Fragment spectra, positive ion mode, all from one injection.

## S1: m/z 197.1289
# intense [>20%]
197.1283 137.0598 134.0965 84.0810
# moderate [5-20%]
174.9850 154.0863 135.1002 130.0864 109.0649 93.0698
[M+H]+ of C10H16N2O2; best candidate, uncertain: alpha-Amino-1H-pyrrole-1-hexanoic acid, NC(CCCCn1cccc1)C(=O)O. Likely class: Carboxylic acids and derivatives. Eluted at 1.5 min.
Structure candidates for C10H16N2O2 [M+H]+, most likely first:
alpha-Amino-1H-pyrrole-1-hexanoic acid, NC(CCCCn1cccc1)C(=O)O (58%)
Amyclenomycin, NC1C=CC(CCC(N)C(=O)O)C=C1 (6%)
other (36%)

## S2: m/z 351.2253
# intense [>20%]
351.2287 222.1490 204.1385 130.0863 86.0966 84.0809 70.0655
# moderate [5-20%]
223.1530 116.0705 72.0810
Ion formula probably C19H31N2O4+. A better scan would help confirm this. Eluted at 1.6 min.

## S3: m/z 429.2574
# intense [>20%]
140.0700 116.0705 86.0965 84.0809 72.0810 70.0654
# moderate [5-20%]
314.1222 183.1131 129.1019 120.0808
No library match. No formula scored well. Fragments with one fitting formula: 116.0705 C5H10NO2+, 86.0965 C5H12N+, 84.0809 C5H10N+, 72.0810 C4H10N+, 70.0654 C4H8N+. Possible markers: 84.0809 (lysine or pipecolate immonium), 70.0654 (proline immonium). Eluted at 2.3 min.

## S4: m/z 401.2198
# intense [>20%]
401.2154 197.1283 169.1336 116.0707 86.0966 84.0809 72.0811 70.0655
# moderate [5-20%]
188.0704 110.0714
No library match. No formula scored well. Fragments with one fitting formula: 116.0707 C5H10NO2+, 86.0966 C5H12N+, 84.0809 C5H10N+, 72.0811 C4H10N+, 70.0655 C4H8N+. Possible markers: 86.0966 (leucine or isoleucine immonium), 84.0809 (lysine or pipecolate immonium), 70.0655 (proline immonium). Eluted at 2.4 min.

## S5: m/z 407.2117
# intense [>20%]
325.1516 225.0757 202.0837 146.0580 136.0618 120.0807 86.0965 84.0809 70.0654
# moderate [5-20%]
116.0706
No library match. No formula scored well. Fragments with one fitting formula: 120.0807 C8H10N+, 116.0706 C5H10NO2+, 86.0965 C5H12N+, 84.0809 C5H10N+, 70.0654 C4H8N+. Possible markers: 120.0807 (phenylalanine immonium), 86.0965 (leucine or isoleucine immonium), 84.0809 (lysine or pipecolate immonium). Eluted at 2.8 min.

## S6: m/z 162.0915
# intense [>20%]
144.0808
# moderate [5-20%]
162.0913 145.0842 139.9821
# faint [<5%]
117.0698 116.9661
[M+H]+ of C10H11NO, probably Indole-3-ethanol, OCCc1c[nH]c2ccccc12. Likely class: Indoles and derivatives. Eluted at 2.8 min.
Structure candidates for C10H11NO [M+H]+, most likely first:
Indole-3-ethanol, OCCc1c[nH]c2ccccc12 (73%)
other (27%)

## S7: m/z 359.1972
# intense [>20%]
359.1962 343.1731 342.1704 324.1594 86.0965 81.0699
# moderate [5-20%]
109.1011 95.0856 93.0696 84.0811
Likely formula C20H26N2O4 ([M+H]+, ion C20H27N2O4+). A better scan would help confirm this. Eluted at 3.0 min.
Structure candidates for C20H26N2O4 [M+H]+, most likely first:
O=C(O)CCCCCCCC1NC(C(=O)O)Cc2c1[nH]c1ccccc21 (in silico) (16%)
other (84%)

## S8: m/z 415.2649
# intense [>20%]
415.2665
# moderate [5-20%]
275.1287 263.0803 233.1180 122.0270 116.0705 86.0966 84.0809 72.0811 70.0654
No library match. No formula scored well. Fragments with one fitting formula: 116.0705 C5H10NO2+, 86.0966 C5H12N+, 84.0809 C5H10N+, 72.0811 C4H10N+, 70.0654 C4H8N+. Possible markers: 86.0966 (leucine or isoleucine immonium), 84.0809 (lysine or pipecolate immonium), 70.0654 (proline immonium). Eluted at 3.1 min.

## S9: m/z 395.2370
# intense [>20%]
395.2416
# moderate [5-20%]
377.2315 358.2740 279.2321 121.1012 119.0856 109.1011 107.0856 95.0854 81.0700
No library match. No formula scored well. Fragments with one fitting formula: 119.0856 C9H11+, 109.1011 C8H13+, 107.0856 C8H11+, 95.0854 C7H11+, 81.0700 C6H9+. Eluted at 4.1 min.

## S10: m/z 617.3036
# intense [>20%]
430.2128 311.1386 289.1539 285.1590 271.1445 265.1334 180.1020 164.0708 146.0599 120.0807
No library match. No formula scored well. Fragments with one fitting formula: 120.0807 C8H10N+. Possible markers: 120.0807 (phenylalanine immonium). Eluted at 4.1 min.

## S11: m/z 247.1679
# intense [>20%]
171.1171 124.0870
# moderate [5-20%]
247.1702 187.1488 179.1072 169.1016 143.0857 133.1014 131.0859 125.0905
Ion formula probably C16H23O2+. A better scan would help confirm this. Eluted at 4.2 min.

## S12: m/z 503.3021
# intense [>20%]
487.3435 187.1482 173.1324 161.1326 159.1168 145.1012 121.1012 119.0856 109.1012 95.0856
Likely formula C29H42O7 ([M+H]+, ion C29H43O7+). Eluted at 4.2 min.

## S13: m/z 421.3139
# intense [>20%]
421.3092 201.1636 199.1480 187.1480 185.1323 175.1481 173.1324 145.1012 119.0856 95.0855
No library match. Candidate ion formulas, none certain: C22H45O7+ (score 0.69, explains 100%). If right, neutral C22H44O7, [M+H]+. Fragments with one fitting formula: 173.1324 C13H17+, 145.1012 C11H13+, 119.0856 C9H11+, 95.0855 C7H11+. Eluted at 4.3 min.

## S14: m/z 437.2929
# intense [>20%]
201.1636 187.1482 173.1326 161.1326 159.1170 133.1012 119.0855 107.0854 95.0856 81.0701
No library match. No formula scored well. Fragments with one fitting formula: 173.1326 C13H17+, 161.1326 C12H17+, 159.1170 C12H15+, 119.0855 C9H11+, 95.0856 C7H11+. Eluted at 4.4 min.

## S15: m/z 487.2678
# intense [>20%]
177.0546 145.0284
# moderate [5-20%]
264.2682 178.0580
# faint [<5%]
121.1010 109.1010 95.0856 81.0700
Ion formula probably C28H39O7+. Eluted at 5.2 min.

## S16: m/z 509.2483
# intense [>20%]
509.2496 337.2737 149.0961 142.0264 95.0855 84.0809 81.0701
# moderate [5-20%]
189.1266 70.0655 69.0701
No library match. Candidate ion formulas, none certain: C25H37N2O9+ (score 0.18, explains 96%). Fragments with one fitting formula: 95.0855 C7H11+, 84.0809 C5H10N+, 81.0701 C6H9+, 70.0655 C4H8N+, 69.0701 C5H9+. Possible markers: 84.0809 (lysine or pipecolate immonium), 70.0655 (proline immonium). Eluted at 5.2 min.

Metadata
Organism or sample type: Mus musculus
Mass spectrometer: Q Exactive
Study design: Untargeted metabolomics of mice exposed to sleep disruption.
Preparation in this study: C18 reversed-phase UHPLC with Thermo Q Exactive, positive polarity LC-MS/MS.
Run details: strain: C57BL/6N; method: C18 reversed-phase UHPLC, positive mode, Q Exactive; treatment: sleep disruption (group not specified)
Project: ONR MouseStudy
Keywords: Sleep disruption
